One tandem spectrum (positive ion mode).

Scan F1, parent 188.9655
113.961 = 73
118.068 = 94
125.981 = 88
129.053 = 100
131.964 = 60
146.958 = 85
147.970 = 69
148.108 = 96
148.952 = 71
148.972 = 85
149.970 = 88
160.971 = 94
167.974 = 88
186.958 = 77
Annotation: Likely inorganic or metal-containing ion. Eluted at 84 s.

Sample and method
Source: Homo sapiens
Instrument: maXis
This injection: material: skin swab; clinical group: healthy; extract: ethanol-water (1:1); method: electrospray ionization (positive), C18 reverse phase, maXis Impact
Dataset: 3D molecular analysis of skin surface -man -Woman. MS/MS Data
